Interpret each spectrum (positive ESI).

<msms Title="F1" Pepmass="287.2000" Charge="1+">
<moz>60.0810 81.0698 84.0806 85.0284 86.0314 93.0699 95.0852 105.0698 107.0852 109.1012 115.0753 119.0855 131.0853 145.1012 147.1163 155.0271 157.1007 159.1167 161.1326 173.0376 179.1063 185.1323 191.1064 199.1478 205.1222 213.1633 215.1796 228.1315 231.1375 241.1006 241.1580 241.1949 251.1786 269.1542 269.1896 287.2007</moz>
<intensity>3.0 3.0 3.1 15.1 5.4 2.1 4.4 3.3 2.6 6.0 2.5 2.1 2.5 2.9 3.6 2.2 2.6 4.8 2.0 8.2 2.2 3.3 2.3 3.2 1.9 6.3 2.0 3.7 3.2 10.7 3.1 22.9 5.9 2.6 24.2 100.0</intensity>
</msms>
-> Neutral losses: H2O to 269.1896, 2 H2O to 251.1786, CH2O2 to 241.1949, C4H8 to 231.1375. Low-mass fragments fit 161.1326 C12H17+, 159.1167 C12H15+, 157.1007 C12H13+, 147.1163 C11H15+, 145.1012 C11H13+, 131.0853 C10H11+, 119.0855 C9H11+, 115.0753 C6H11O2+, 109.1012 C8H13+, 107.0852 C8H11+, 105.0698 C8H9+, 95.0852 C7H11+, 93.0699 C7H9+, 85.0284 C4H5O2+, 84.0806 C5H10N+, 81.0698 C6H9+, 60.0810 C3H10N+. Often a marker: 85.0284 (the acylcarnitine marker); isomers are possible. No formula scored well. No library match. Observed at 694 s.

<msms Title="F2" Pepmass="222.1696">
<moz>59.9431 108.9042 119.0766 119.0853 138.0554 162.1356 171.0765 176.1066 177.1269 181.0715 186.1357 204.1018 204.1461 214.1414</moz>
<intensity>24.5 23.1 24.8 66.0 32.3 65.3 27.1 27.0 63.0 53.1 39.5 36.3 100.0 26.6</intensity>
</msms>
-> No formula scored well. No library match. Observed at 700 s.

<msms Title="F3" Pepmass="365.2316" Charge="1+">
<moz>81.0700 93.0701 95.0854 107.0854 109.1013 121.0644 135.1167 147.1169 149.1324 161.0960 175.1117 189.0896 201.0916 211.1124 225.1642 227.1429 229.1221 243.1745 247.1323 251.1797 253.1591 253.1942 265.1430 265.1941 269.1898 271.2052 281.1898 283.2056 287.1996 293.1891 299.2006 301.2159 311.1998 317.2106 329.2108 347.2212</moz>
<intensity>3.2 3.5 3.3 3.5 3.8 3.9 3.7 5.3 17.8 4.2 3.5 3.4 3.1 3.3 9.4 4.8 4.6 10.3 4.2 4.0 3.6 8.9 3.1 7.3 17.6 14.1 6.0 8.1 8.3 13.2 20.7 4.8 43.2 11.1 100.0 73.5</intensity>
<ion>"" "" "" "" "" "" "" "C11H15+" "C11H17+" "C11H13O+" "" "" "" "" "" "" "" "C17H23O+" "C15H19O3+" "C19H23+" "" "C19H25+" "" "C20H25+" "C19H25O+ (loss of C2H8O4)" "C19H27O+ (loss of C2H6O4)" "C20H25O+ (loss of CH8O4)" "C20H27O+ (loss of CH6O4)" "C19H27O2+ (loss of C2H6O3)" "C21H25O+ (loss of H8O4)" "C20H27O2+ (loss of CH6O3)" "C20H29O2+ (loss of CH2O2 + H2O)" "C21H27O2+ (loss of 3 H2O)" "C20H29O3+ (loss of CH4O2)" "C21H29O3+ (loss of 2 H2O)" "C21H31O4+ (loss of H2O)"</ion>
</msms>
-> Tentatively Tetrahydrocortisone, CC12CCC(O)CC1CCC1C2C(=O)CC2(C)C1CCC2(O)C(=O)CO or a related isomer (C21H32O5, [M+H]+). Class: Steroids and steroid derivatives. Estimated probability 0.63. Observed at 711 s.
Candidates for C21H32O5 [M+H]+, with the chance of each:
  0.43 Tetrahydrocortisone, CC12CCC(O)CC1CCC1C2C(=O)CC2(C)C1CCC2(O)C(=O)CO
  0.09 18-Hydroxy-11-dehydrotetrahydrocorticosterone, CC12CCC(O)CC1CCC1C2C(=O)CC2(CO)C(C(=O)CO)CCC12
  0.04 CC12C=CC(=O)CC1CCC1C2CCC2(C)C1C(O)CC2(O)C(O)CO
  0.04 CC12C(=CC(=O)CC1O)CCC1C2CCC2(C)C1CCC2(O)C(O)CO
  0.40 not listed

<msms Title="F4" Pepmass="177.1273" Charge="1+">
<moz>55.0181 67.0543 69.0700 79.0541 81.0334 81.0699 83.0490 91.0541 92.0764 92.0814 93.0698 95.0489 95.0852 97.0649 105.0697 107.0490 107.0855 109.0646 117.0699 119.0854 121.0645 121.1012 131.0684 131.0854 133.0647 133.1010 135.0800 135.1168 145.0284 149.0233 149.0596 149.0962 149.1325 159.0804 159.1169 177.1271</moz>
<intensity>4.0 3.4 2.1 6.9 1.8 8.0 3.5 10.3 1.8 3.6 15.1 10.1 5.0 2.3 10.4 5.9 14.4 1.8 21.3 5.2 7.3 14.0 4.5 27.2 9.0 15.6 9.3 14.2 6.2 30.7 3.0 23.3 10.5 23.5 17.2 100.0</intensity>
<ion>"C3H3O+" "C5H7+" "C5H9+" "C6H7+ (loss of C6H10O)" "C5H5O+ (loss of C7H12)" "C6H9+ (loss of C6H8O)" "C5H7O+ (loss of C7H10)" "C7H7+ (loss of C5H10O)" "" "" "C7H9+ (loss of C5H8O)" "C6H7O+ (loss of C6H10)" "C7H11+ (loss of C5H6O)" "C6H9O+ (loss of C6H8)" "C8H9+ (loss of C4H8O)" "C7H7O+ (loss of C5H10)" "C8H11+ (loss of C4H6O)" "C7H9O+ (loss of C5H8)" "C9H9+ (loss of C3H8O)" "C9H11+ (loss of C3H6O)" "C8H9O+ (loss of C4H8)" "C9H13+ (loss of C3H4O)" "" "C10H11+ (loss of C2H6O)" "C9H9O+ (loss of C3H8)" "C10H13+ (loss of C2H4O)" "C9H11O+ (loss of C3H6)" "C10H15+ (loss of C2H2O)" "" "" "" "C10H13O+ (loss of C2H4)" "C11H17+ (loss of CO)" "" "C12H15+ (loss of H2O)" "C12H17O+ precursor"</ion>
</msms>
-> Ion formula C12H17O+; adduct and structure open. May be an in-source fragment. Estimated probability 1.00. Observed at 721 s.

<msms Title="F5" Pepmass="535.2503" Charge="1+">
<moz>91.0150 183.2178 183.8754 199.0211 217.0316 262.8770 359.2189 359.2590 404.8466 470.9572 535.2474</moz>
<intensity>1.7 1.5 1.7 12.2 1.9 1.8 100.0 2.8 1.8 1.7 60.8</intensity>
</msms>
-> Neutral losses: C6H8O6 to 359.2189. Tentative formulas, best first: C26H40NaO10+ 0.54. If right, neutral C26H40O10, [M+Na]+. Under C26H40NaO10+: fragment formulas: 359.2189 C20H32NaO4+, 199.0211 C6H8NaO6+. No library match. Observed at 717 s.

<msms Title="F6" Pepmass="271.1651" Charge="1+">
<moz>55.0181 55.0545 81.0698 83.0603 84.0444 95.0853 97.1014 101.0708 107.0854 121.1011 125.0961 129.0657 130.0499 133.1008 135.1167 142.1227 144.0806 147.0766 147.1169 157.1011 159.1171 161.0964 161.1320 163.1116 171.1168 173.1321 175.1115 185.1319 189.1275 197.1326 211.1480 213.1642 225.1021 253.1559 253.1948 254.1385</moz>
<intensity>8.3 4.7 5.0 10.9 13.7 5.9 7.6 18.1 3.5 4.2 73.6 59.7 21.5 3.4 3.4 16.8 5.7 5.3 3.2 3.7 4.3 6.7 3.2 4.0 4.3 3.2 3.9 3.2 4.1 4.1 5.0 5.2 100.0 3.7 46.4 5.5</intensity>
<ion>"C3H3O+" "C4H7+" "C6H9+" "C4H7N2+" "C4H6NO+" "C7H11+" "C7H13+" "C4H9N2O+" "" "C9H13+" "C8H13O+" "C5H9N2O2+" "C5H8NO3+" "" "" "C8H16NO+" "C10H10N+" "C5H11N2O3+" "" "" "C12H15+" "C11H13O+" "" "C11H15O+" "" "" "" "" "" "" "" "" "" "" "" "C13H20NO4+ (loss of NH3)"</ion>
</msms>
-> Ion formula C13H23N2O4+; adduct and structure open. Estimated probability 1.00. Observed at 710 s.

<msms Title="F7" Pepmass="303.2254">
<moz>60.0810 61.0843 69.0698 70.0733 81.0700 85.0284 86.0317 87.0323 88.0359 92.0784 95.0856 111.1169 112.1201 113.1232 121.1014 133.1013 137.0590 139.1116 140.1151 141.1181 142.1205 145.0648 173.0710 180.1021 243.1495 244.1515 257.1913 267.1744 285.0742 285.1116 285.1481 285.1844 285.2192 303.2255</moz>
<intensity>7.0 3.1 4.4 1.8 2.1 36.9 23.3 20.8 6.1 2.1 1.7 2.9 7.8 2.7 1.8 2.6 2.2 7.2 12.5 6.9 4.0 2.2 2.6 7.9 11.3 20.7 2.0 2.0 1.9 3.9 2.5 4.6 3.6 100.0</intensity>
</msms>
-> Neutral losses: C3H9N to 244.1515. Low-mass fragments fit 85.0284 C4H5O2+, 81.0700 C6H9+, 69.0698 C5H9+, 60.0810 C3H10N+. Often a marker: 85.0284 (the acylcarnitine marker); isomers are possible. No formula scored well. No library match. Observed at 703 s.

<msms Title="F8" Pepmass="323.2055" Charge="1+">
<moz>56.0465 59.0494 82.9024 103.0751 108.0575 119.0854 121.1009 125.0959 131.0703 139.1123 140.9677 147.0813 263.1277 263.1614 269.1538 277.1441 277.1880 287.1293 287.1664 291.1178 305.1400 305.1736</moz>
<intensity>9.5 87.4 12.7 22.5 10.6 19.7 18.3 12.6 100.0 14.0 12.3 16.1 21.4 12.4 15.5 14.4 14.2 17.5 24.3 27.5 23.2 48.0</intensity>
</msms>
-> Low-mass fragments fit 131.0703 C6H11O3+, 125.0959 C8H13O+, 121.1009 C9H13+, 119.0854 C9H11+, 103.0751 C5H11O2+, 59.0494 C3H7O+. No formula scored well. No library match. Observed at 706 s.

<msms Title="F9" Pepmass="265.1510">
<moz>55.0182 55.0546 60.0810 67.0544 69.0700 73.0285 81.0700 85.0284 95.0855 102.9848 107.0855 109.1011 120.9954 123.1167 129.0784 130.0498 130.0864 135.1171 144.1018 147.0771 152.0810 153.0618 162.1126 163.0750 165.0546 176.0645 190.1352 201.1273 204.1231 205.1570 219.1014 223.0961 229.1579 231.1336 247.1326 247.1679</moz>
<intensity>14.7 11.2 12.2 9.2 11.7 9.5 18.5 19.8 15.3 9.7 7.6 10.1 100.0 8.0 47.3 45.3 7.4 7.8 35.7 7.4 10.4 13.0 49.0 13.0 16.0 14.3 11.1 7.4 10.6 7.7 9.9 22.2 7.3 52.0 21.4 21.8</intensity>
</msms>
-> Low-mass fragments fit 162.1126 C7H16NO3+, 144.1018 C7H14NO2+, 135.1171 C10H15+, 130.0864 C6H12NO2+, 130.0498 C5H8NO3+, 123.1167 C9H15+, 109.1011 C8H13+, 107.0855 C8H11+, 95.0855 C7H11+, 85.0284 C4H5O2+, 81.0700 C6H9+, 73.0285 C3H5O2+, 69.0700 C5H9+, 67.0544 C5H7+, 60.0810 C3H10N+, 55.0546 C4H7+, 55.0182 C3H3O+. Often a marker: 85.0284 (the acylcarnitine marker); isomers are possible. No formula scored well. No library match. Observed at 715 s.

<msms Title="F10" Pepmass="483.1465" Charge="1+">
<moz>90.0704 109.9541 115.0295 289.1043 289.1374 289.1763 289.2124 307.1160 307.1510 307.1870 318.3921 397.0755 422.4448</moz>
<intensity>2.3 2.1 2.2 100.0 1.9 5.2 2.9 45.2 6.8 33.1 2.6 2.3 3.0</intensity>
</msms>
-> Neutral losses: C6H8O6 to 307.1160. Tentative formulas, best first: C20H28NaO12+ 0.86. If right, neutral C20H28O12, [M+Na]+. Under C20H28NaO12+: peaks explained: 307.1510 C15H24NaO5+, 307.1160 C14H20NaO6+, 289.1763 C16H26NaO3+, 289.1043 C14H18NaO5+. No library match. Observed at 700 s.

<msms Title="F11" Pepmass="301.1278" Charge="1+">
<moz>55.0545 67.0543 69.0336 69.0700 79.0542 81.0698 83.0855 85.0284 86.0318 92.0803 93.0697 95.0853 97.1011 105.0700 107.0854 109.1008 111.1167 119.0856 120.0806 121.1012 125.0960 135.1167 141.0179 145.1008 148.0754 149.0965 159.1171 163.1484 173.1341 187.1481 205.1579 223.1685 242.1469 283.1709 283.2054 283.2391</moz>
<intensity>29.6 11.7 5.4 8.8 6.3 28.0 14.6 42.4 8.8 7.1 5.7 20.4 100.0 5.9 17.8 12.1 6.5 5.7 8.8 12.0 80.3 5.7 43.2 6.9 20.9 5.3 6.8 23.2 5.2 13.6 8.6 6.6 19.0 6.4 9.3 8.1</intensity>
<ion>"C4H7+" "C5H7+" "C4H5O+" "C5H9+" "C6H7+" "C6H9+" "C6H11+" "C4H5O2+" "" "" "C7H9+" "C7H11+" "C7H13+" "C8H9+" "C8H11+" "C8H13+" "C8H15+" "C9H11+" "" "C9H13+" "C8H13O+" "C10H15+" "C6H5O4+" "C11H13+" "" "C10H13O+" "C12H15+" "" "" "" "" "" "" "" "" ""</ion>
</msms>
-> Best ion formula, uncertain: C14H21O7+. Estimated probability 0.90. Observed at 694 s.

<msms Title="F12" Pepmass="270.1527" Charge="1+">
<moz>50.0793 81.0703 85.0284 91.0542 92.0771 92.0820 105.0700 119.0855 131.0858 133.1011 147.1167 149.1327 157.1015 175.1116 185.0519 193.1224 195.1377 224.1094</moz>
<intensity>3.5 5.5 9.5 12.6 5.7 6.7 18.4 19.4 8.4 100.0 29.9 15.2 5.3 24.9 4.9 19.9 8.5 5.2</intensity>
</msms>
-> Low-mass fragments fit 149.1327 C11H17+, 147.1167 C11H15+, 133.1011 C10H13+, 119.0855 C9H11+, 105.0700 C8H9+, 91.0542 C7H7+, 85.0284 C4H5O2+, 81.0703 C6H9+. Tentative formulas, best first: C14H24NO2S+ 0.41. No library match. Observed at 717 s.

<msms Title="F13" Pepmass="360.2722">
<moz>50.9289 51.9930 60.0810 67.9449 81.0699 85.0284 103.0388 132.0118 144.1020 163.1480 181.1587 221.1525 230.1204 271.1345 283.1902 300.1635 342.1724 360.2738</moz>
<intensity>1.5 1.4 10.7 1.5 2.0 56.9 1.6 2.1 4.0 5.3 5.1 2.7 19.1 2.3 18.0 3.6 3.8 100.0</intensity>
<ion>"" "" "C3H10N+" "" "" "C4H5O2+" "" "" "C7H14NO2+" "C12H19+" "C12H21O+" "" "" "" "C16H27O4+ (loss of C3H11NO)" "" "" "C19H38NO5+ precursor"</ion>
</msms>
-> Likely formula C19H37NO5 ([M+H]+, ion C19H38NO5+). Estimated probability 0.85. Observed at 703 s.

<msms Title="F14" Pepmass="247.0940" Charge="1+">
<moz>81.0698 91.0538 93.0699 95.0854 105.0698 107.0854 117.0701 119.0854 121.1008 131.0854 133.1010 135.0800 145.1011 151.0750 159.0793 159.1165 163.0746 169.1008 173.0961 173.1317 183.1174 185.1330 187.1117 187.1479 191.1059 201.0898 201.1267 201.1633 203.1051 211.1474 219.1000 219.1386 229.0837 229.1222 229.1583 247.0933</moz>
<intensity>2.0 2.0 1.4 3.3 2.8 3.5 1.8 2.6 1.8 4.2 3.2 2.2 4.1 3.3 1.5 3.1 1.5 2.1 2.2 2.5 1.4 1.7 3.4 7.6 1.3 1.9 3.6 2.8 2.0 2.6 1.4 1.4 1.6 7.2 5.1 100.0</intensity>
<ion>"C6H9+" "C7H7+" "C7H9+" "C7H11+" "C8H9+" "C8H11+" "C9H9+" "C9H11+" "C9H13+" "C10H11+" "C10H13+" "C9H11O+" "C11H13+" "C9H11O2+ (loss of C3H5NaO2)" "" "" "C10H11O2+ (loss of C2H5NaO2)" "" "C12H13O+ (loss of H3NaO3)" "" "" "" "" "" "" "" "" "" "C11H16NaO2+ (loss of CO2)" "" "C11H16NaO3+ (loss of CO)" "" "C12H14NaO3+ (loss of H2O)" "" "" "C12H16NaO4+ precursor"</ion>
</msms>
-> Ion formula C12H16NaO4+; adduct and structure open. This ion alone may not settle the call. Estimated probability 0.98. Observed at 720 s.

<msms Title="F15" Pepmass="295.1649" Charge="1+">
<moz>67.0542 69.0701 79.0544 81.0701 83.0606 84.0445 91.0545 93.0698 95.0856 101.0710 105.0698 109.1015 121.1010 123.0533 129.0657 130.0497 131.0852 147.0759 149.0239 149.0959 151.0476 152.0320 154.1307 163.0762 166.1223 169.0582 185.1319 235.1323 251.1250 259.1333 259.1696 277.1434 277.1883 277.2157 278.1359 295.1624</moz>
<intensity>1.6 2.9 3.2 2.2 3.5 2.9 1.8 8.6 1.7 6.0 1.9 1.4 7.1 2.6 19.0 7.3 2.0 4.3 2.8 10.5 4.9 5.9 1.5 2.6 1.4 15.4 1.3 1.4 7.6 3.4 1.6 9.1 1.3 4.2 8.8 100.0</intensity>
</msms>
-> Low-mass fragments fit 166.1223 C10H16NO+, 149.0959 C10H13O+, 147.0759 C5H11N2O3+, 131.0852 C10H11+, 130.0497 C5H8NO3+, 129.0657 C5H9N2O2+, 121.1010 C9H13+, 109.1015 C8H13+, 105.0698 C8H9+, 101.0710 C4H9N2O+, 95.0856 C7H11+, 93.0698 C7H9+, 91.0545 C7H7+, 84.0445 C4H6NO+, 83.0606 C4H7N2+, 81.0701 C6H9+, 79.0544 C6H7+, 69.0701 C5H9+, 67.0542 C5H7+. Often a marker: 84.0445 (glutamate or glutamine fragment); isomers are possible. No formula scored well. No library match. Observed at 717 s.

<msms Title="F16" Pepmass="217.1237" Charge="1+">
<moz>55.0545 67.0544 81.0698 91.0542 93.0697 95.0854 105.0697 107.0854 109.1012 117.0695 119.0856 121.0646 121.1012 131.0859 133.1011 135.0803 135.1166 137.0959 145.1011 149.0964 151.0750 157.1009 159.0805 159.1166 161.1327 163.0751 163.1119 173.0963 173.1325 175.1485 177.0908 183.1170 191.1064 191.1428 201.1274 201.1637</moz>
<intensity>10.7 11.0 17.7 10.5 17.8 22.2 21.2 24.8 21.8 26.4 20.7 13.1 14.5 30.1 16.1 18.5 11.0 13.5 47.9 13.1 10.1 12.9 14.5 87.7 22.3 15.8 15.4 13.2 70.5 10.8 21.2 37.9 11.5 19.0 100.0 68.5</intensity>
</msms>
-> Low-mass fragments fit 173.1325 C13H17+, 163.1119 C11H15O+, 161.1327 C12H17+, 159.1166 C12H15+, 157.1009 C12H13+, 149.0964 C10H13O+, 145.1011 C11H13+, 137.0959 C9H13O+, 135.1166 C10H15+, 135.0803 C9H11O+, 133.1011 C10H13+, 131.0859 C10H11+, 121.1012 C9H13+, 121.0646 C8H9O+, 119.0856 C9H11+, 117.0695 C9H9+, 109.1012 C8H13+, 107.0854 C8H11+, 105.0697 C8H9+, 95.0854 C7H11+, 93.0697 C7H9+, 91.0542 C7H7+, 81.0698 C6H9+, 67.0544 C5H7+, 55.0545 C4H7+. No formula scored well. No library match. Observed at 695 s.

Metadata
Source: Homo sapiens
Preparation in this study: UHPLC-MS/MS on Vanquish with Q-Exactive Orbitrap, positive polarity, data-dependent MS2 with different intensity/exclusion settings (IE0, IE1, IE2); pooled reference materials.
Treatment: smokers
Method: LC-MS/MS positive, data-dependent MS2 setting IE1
Material: urine
Title: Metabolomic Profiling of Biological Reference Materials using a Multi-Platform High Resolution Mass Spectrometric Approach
